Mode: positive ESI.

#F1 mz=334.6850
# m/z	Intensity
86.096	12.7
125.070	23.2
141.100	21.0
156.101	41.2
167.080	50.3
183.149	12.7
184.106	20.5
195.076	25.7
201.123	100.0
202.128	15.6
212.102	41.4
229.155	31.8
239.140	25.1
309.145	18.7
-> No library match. No formula scored well. Low-mass fragments fit 86.096 C5H12N+. tR 232 s.

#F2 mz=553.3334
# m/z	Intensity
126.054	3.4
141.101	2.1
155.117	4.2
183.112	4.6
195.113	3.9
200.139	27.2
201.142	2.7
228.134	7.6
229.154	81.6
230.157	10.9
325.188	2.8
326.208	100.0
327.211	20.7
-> [M+H]+ of C26H44N6O7; a weak lead is CCC(C)C(NC(=O)C(N)CC(N)=O)C(=O)N1CCCC1C(=O)N1CCCC1C(=O)NC(CC(C)C)C(=O)O or something close to it. Likely class: Polypeptides. tR 232 s.
Fragment ions: 155.117: C8H15N2O+; 183.112: C9H15N2O2+; 200.139: C9H18N3O2+; 229.154: C11H21N2O3+
Chance of each structure for C26H44N6O7 [M+H]+: CCC(C)C(NC(=O)C(N)CC(N)=O)C(=O)N1CCCC1C(=O)N1CCCC1C(=O)NC(CC(C)C)C(=O)O: 0.30; CCC(C)C(NC(=O)C1CCCN1C(=O)C1CCCN1C(=O)C(NC(=O)C(N)CC(N)=O)C(C)CC)C(=O)O (in silico): 0.10; none of these: 0.60

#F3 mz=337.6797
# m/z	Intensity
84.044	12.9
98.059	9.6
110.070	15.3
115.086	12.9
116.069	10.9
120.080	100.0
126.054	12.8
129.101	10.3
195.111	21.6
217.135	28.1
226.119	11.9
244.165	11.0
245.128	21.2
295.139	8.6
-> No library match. No formula scored well. Low-mass fragments fit 116.069 C5H10NO2+, 115.086 C5H11N2O+, 84.044 C4H6NO+. tR 233 s.

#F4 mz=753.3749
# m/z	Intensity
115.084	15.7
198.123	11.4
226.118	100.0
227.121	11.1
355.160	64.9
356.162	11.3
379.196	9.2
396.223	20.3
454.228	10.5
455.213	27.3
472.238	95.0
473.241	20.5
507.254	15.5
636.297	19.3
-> Likely formula C33H52N8O12 ([M+H]+, ion C33H53N8O12+). tR 234 s.
Fragment ions: 198.123: C9H16N3O2+; 226.118: C10H16N3O3+

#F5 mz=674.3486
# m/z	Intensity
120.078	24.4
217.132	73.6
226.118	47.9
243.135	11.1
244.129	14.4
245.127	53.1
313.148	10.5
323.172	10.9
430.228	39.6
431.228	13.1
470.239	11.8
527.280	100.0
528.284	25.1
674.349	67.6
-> [M+H]+ of C32H47N7O9; probably CC(C)C(NC(=O)C(CO)NC(=O)C(CCC(N)=O)NC(=O)C1CCCN1C(=O)C1CCCN1C(=O)C(N)Cc1ccccc1)C(=O)O or a near isomer. Likely class: Polypeptides. tR 235 s.
Fragment ions: 217.132: C13H17N2O+; 226.118: C10H16N3O3+; 245.127: C14H17N2O2+; 674.349: C32H48N7O9+ (precursor)
Chance of each structure for C32H47N7O9 [M+H]+: CC(C)C(NC(=O)C(CO)NC(=O)C(CCC(N)=O)NC(=O)C1CCCN1C(=O)C1CCCN1C(=O)C(N)Cc1ccccc1)C(=O)O: 0.73; none of these: 0.27

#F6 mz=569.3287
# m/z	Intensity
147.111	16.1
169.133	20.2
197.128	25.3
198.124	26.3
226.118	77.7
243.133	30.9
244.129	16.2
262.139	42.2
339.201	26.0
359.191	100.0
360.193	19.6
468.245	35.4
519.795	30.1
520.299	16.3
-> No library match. No formula scored well. tR 235 s.

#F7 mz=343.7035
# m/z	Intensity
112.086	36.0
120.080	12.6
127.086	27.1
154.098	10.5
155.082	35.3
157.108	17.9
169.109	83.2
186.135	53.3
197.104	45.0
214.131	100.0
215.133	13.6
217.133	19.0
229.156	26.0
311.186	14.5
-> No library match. No formula scored well. Low-mass fragments fit 120.080 C8H10N+. tR 236 s.

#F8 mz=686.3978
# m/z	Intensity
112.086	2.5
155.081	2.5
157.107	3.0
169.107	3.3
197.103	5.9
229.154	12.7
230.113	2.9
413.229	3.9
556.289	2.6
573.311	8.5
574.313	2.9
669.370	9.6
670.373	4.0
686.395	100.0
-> [M+H]+ of C33H51N9O7; a weak lead is CCC(C)C(NC(=O)C1CCCN1C(=O)C(Cc1ccccc1)NC(=O)C1CCCN1C(=O)CNC(=O)C(N)CCCNC(=N)N)C(=O)O or something close to it. Likely class: Polypeptides. tR 237 s.
Fragment ions: 112.086: C5H10N3+; 155.081: C7H11N2O2+; 157.107: C6H13N4O+; 169.107: C7H13N4O+; 197.103: C8H13N4O2+; 229.154: C11H21N2O3+; 669.370: C33H49N8O7+
Chance of each structure for C33H51N9O7 [M+H]+: CCC(C)C(NC(=O)C1CCCN1C(=O)C(Cc1ccccc1)NC(=O)C1CCCN1C(=O)CNC(=O)C(N)CCCNC(=N)N)C(=O)O: 0.64; CC(C)CC(NC(=O)C1CCCN1C(=O)C(Cc1ccccc1)NC(=O)C1CCCN1C(=O)CNC(=O)C(N)CCCNC(=N)N)C(=O)O (in silico): 0.03; none of these: 0.33

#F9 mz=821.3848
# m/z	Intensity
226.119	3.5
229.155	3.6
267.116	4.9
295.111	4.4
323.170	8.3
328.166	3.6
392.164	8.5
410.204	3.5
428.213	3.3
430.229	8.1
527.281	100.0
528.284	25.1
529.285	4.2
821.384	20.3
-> Likely formula C37H56N8O11S ([M+H]+, ion C37H57N8O11S+). tR 237 s.
Chance of each structure for C37H56N8O11S [M+H]+: CC(C)C(NC(=O)C(CO)NC(=O)C(CCC(N)=O)NC(=O)C1CCCN1C(=O)C1CCCN1C(=O)C(Cc1ccccc1)NC(=O)C(N)CCS(C)=O)C(=O)O (in silico): 0.14; none of these: 0.86

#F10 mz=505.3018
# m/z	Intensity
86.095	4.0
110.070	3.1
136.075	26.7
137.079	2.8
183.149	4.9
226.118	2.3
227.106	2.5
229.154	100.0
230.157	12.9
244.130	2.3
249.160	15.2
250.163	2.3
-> [M+H]+ of C26H40N4O6; a weak lead is CCC(C)C(NC(=O)C1CCCN1C(=O)C(NC(=O)C(N)Cc1ccc(O)cc1)C(C)CC)C(=O)O or something close to it. tR 239 s.
Fragment ions: 136.075: C8H10NO+; 183.149: C10H19N2O+; 229.154: C11H21N2O3+
Chance of each structure for C26H40N4O6 [M+H]+: CCC(C)C(NC(=O)C1CCCN1C(=O)C(NC(=O)C(N)Cc1ccc(O)cc1)C(C)CC)C(=O)O: 0.38; CCC(C)C(NC(=O)C1CCCN1C(=O)C(CC(C)C)NC(=O)C(N)Cc1ccc(O)cc1)C(=O)O (in silico): 0.03; CCC(C)C(NC(=O)C(N)Cc1ccc(O)cc1)C(=O)N1CCCC1C(=O)NC(CC(C)C)C(=O)O (in silico): 0.03; none of these: 0.56

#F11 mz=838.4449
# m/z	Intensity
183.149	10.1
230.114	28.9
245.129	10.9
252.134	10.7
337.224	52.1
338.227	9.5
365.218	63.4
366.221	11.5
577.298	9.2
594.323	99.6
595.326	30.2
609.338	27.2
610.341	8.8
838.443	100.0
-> [M+H]+ of C41H59N9O10; a weak lead is CCC(C)C(NC(=O)C1CCCN1C(=O)CNC(=O)C1CCCN1C(=O)C(Cc1ccccc1)NC(=O)C1CCCN1)C(=O)N1CCCC1C(=O)NC(CC(N)=O)C(=O)O or something close to it. Likely class: Peptidomimetics. tR 245 s.
Fragment ions: 183.149: C10H19N2O+; 838.443: C41H60N9O10+ (precursor)
Chance of each structure for C41H59N9O10 [M+H]+: CCC(C)C(NC(=O)C1CCCN1C(=O)CNC(=O)C1CCCN1C(=O)C(Cc1ccccc1)NC(=O)C1CCCN1)C(=O)N1CCCC1C(=O)NC(CC(N)=O)C(=O)O: 0.52; CC(C)CC(NC(=O)C1CCCN1C(=O)CNC(=O)C1CCCN1C(=O)C(Cc1ccccc1)NC(=O)C1CCCN1)C(=O)N1CCCC1C(=O)NC(CC(N)=O)C(=O)O (in silico): 0.05; none of these: 0.43

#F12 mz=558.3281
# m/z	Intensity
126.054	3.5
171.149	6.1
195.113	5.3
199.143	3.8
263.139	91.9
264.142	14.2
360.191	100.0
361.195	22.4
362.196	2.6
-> [M+H]+ of C29H43N5O6; probably CC(C)C(N)C(=O)NC(C(=O)N1CCCC1C(=O)N1CCCC1C(=O)NC(Cc1ccccc1)C(=O)O)C(C)C or a near isomer. Likely class: Polypeptides. tR 247 s.
Fragment ions: 171.149: C9H19N2O+; 195.113: C10H15N2O2+; 360.191: C19H26N3O4+
Chance of each structure for C29H43N5O6 [M+H]+: CC(C)C(N)C(=O)NC(C(=O)N1CCCC1C(=O)N1CCCC1C(=O)NC(Cc1ccccc1)C(=O)O)C(C)C: 0.79; none of these: 0.21

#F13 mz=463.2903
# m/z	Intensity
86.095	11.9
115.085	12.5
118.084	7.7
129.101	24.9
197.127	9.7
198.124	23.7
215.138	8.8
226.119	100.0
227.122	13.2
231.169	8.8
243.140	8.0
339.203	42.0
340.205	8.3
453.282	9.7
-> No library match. No formula scored well. Low-mass fragments fit 118.084 C5H12NO2+, 115.085 C5H11N2O+, 86.095 C5H12N+. tR 247 s.

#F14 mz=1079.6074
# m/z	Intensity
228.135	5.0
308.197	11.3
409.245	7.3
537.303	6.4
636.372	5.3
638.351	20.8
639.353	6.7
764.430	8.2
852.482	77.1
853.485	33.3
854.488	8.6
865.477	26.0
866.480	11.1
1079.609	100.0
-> [M+H]+ of C49H82N12O15; a weak lead is CCC(C)C(NC(=O)C(N)CC(N)=O)C(=O)N1CCCC1C(=O)N1CCCC1C(=O)NC(CC(C)C)C(=O)NC(C(=O)NC(CCC(N)=O)C(=O)NC(C(=O)N1CCCC1C(=O)NC(C(=O)O)C(C)C)C(C)O)C(C)O or something close to it. Likely class: Polypeptides. tR 247 s.
Chance of each structure for C49H82N12O15 [M+H]+: CCC(C)C(NC(=O)C(N)CC(N)=O)C(=O)N1CCCC1C(=O)N1CCCC1C(=O)NC(CC(C)C)C(=O)NC(C(=O)NC(CCC(N)=O)C(=O)NC(C(=O)N1CCCC1C(=O)NC(C(=O)O)C(C)C)C(C)O)C(C)O: 0.34; CC(C)CC(NC(=O)C1CCCN1C(=O)C1CCCN1C(=O)C(CC(C)C)NC(=O)C(N)CC(N)=O)C(=O)NC(C(=O)NC(CCC(N)=O)C(=O)NC(C(=O)N1CCCC1C(=O)NC(C(=O)O)C(C)C)C(C)O)C(C)O (in silico): 0.03; none of these: 0.63

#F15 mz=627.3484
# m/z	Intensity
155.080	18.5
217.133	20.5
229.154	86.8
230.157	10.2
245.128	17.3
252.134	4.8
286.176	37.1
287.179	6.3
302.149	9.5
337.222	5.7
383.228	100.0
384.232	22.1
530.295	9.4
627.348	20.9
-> [M+H]+ of C32H46N6O7; probably Isoleucine, L-prolyl-phenylalanyl-prolylglycyl-prolyl-, CCC(C)C(NC(=O)C1CCCN1C(=O)CNC(=O)C1CCCN1C(=O)C(Cc1ccccc1)NC(=O)C1CCCN1)C(=O)O or a near isomer. Likely class: Polypeptides. tR 251 s.
Fragment ions: 155.080: C7H11N2O2+; 217.133: C13H17N2O+; 229.154: C11H21N2O3+; 245.128: C14H17N2O2+; 530.295: C27H40N5O6+; 627.348: C32H47N6O7+ (precursor)
Chance of each structure for C32H46N6O7 [M+H]+: Isoleucine, L-prolyl-phenylalanyl-prolylglycyl-prolyl-, CCC(C)C(NC(=O)C1CCCN1C(=O)CNC(=O)C1CCCN1C(=O)C(Cc1ccccc1)NC(=O)C1CCCN1)C(=O)O: 0.71; CC(C)CC(NC(=O)C1CCCN1C(=O)CNC(=O)C1CCCN1C(=O)C(Cc1ccccc1)NC(=O)C1CCCN1)C(=O)O (in silico): 0.03; none of these: 0.26

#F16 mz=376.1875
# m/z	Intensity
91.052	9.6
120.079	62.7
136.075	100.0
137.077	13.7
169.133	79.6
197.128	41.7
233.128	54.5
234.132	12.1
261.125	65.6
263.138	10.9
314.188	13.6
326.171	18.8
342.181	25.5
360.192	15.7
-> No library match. Tentative formulas, best first: C19H26N3O5+ (92% of fragment height). tR 255 s.

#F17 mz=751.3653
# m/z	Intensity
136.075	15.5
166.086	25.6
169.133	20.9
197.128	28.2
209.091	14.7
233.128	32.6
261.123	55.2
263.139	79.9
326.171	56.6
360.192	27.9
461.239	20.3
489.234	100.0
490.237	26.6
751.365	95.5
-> [M+H]+ of C38H50N6O10; probably CC(C)C(NC(=O)C1CCCN1C(=O)C(N)Cc1ccc(O)cc1)C(=O)NC(CCC(=O)O)C(=O)N1CCCC1C(=O)NC(Cc1ccccc1)C(=O)O or a near isomer. Likely class: Carboxylic acids and derivatives. tR 256 s.
Fragment ions: 136.075: C8H10NO+; 166.086: C9H12NO2+; 169.133: C9H17N2O+; 197.128: C10H17N2O2+; 209.091: C10H13N2O3+; 233.128: C13H17N2O2+; 261.123: C14H17N2O3+; 751.365: C38H51N6O10+ (precursor)
Chance of each structure for C38H50N6O10 [M+H]+: CC(C)C(NC(=O)C1CCCN1C(=O)C(N)Cc1ccc(O)cc1)C(=O)NC(CCC(=O)O)C(=O)N1CCCC1C(=O)NC(Cc1ccccc1)C(=O)O: 0.78; none of these: 0.22

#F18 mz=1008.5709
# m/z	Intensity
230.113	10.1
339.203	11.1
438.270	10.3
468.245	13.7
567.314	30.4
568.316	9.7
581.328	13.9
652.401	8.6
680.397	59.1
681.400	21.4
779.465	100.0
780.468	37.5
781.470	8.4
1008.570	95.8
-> [M+H]+ of C46H77N11O14; a weak lead is CCC(C)C(NC(=O)C(CCC(=O)O)NC(=O)C(CC(C)C)NC(=O)C(CCC(N)=O)NC(=O)C1CCCN1C(=O)C(N)C(C)C)C(=O)NC(C(=O)N1CCCC1C(=O)NC(CC(N)=O)C(=O)O)C(C)C or something close to it. tR 256 s.
Chance of each structure for C46H77N11O14 [M+H]+: CCC(C)C(NC(=O)C(CCC(=O)O)NC(=O)C(CC(C)C)NC(=O)C(CCC(N)=O)NC(=O)C1CCCN1C(=O)C(N)C(C)C)C(=O)NC(C(=O)N1CCCC1C(=O)NC(CC(N)=O)C(=O)O)C(C)C: 0.64; none of these: 0.36

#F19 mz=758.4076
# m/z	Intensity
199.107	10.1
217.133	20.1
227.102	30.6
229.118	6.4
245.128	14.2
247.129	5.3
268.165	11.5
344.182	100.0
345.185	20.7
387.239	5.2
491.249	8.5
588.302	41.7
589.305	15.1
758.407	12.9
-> Likely formula C37H55N7O10 ([M+H]+, ion C37H56N7O10+). Likely class: Carboxylic acids and derivatives. tR 257 s.
Fragment ions: 199.107: C9H15N2O3+; 217.133: C13H17N2O+; 245.128: C14H17N2O2+; 758.407: C37H56N7O10+ (precursor)
Chance of each structure for C37H55N7O10 [M+H]+: CC(NC(=O)C(N)C(C)C)C(=O)N1CCCC1C(=O)NC(Cc1ccccc1)C(=O)N1CCCC1C(=O)NC(CCC(=O)O)C(=O)NC(C(=O)O)C(C)C (in silico): 0.22; none of these: 0.78

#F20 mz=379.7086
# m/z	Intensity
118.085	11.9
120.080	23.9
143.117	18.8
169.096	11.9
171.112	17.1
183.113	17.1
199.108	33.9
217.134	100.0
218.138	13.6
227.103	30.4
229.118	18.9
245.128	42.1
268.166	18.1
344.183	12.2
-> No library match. No formula scored well. Low-mass fragments fit 120.080 C8H10N+, 118.085 C5H12NO2+. tR 259 s.

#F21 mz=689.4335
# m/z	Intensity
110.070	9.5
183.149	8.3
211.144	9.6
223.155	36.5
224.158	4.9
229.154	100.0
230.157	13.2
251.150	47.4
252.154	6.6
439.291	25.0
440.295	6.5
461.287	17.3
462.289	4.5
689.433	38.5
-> [M+H]+ of C34H56N8O7; a weak lead is CC(C)CC(NC(=O)C1CCCN1C(=O)C(CC(C)C)NC(=O)C1CCCN1C(=O)C(CC(C)C)NC(=O)C(N)Cc1cnc[nH]1)C(=O)O or something close to it. tR 261 s.
Fragment ions: 110.070: C5H8N3+; 183.149: C10H19N2O+; 211.144: C11H19N2O2+; 229.154: C11H21N2O3+; 689.433: C34H57N8O7+ (precursor)
Chance of each structure for C34H56N8O7 [M+H]+: CC(C)CC(NC(=O)C1CCCN1C(=O)C(CC(C)C)NC(=O)C1CCCN1C(=O)C(CC(C)C)NC(=O)C(N)Cc1cnc[nH]1)C(=O)O: 0.31; CC(C)CC(N)C(=O)NC(Cc1cnc[nH]1)C(=O)NC(CC(C)C)C(=O)N1CCCC1C(=O)NC(CC(C)C)C(=O)N1CCCC1C(=O)O: 0.04; none of these: 0.65

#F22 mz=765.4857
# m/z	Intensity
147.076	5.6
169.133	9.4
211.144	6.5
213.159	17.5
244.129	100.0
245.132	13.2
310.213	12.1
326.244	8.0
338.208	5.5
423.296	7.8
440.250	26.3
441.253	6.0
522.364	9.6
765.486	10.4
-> Likely formula C37H64N8O9 ([M+H]+, ion C37H65N8O9+). tR 261 s.
Fragment ions: 147.076: C5H11N2O3+; 169.133: C9H17N2O+; 211.144: C11H19N2O2+; 213.159: C11H21N2O2+; 765.486: C37H65N8O9+ (precursor)

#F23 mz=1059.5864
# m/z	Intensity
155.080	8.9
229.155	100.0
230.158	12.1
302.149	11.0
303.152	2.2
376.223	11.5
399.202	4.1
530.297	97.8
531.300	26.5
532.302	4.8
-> The ion is C54H79N10O12+. tR 262 s.

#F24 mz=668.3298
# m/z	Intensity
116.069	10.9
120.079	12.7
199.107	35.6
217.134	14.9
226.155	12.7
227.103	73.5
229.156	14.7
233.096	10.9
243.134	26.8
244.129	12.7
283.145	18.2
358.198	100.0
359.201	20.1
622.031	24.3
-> Likely formula C34H45N5O9 ([M+H]+, ion C34H46N5O9+). tR 264 s.
Fragment ions: 120.079: C8H10N+; 199.107: C9H15N2O3+; 217.134: C13H17N2O+; 227.103: C10H15N2O4+; 233.096: C17H13O+; 283.145: C22H19+

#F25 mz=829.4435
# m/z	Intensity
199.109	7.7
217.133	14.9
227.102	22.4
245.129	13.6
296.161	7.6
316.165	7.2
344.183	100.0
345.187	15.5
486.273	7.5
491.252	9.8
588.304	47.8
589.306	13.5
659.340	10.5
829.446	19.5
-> Likely formula C40H60N8O11 ([M+H]+, ion C40H61N8O11+). tR 265 s.
Fragment ions: 217.133: C13H17N2O+; 829.446: C40H61N8O11+ (precursor)

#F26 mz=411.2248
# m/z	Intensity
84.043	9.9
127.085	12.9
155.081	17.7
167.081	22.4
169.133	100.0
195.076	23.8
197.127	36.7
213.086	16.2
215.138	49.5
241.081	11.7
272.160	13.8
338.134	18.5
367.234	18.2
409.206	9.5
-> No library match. No formula scored well. Precursor loses CO2 to 367.234. tR 266 s.

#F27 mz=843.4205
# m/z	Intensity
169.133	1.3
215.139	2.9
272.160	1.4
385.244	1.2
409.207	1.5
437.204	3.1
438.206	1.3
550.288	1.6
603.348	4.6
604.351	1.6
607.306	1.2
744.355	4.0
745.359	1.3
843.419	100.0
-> Likely formula C38H60N8O12 ([M+Na]+, ion C38H60N8NaO12+). Another ion of the same compound would help confirm this. tR 266 s.
Fragment ions: 169.133: C9H17N2O+; 843.419: C38H60N8NaO12+ (precursor)

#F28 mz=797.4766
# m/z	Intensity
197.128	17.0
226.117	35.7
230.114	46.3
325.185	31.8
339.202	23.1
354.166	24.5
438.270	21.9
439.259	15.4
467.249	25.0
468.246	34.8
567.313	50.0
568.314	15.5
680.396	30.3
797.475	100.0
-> Ion formula probably C37H65N8O11+. tR 268 s.
Fragment ions: 197.128: C10H17N2O2+; 226.117: C10H16N3O3+; 797.475: C37H65N8O11+ (precursor)

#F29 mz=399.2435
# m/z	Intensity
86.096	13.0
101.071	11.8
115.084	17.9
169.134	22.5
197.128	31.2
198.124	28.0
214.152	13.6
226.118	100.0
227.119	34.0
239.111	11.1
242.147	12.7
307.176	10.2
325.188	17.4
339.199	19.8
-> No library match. No formula scored well. Low-mass fragments fit 115.084 C5H11N2O+, 101.071 C4H9N2O+, 86.096 C5H12N+. tR 268 s.

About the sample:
Source: Staphylococcus aureus
Mass spectrometer: impact
Study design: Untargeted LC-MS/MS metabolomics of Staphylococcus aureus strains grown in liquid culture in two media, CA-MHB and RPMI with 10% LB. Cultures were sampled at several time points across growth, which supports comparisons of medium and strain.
Sample metadata: medium: CA-MHB; strain: D592; time: 3.75 h; method: positive polarity, MS2
Dataset: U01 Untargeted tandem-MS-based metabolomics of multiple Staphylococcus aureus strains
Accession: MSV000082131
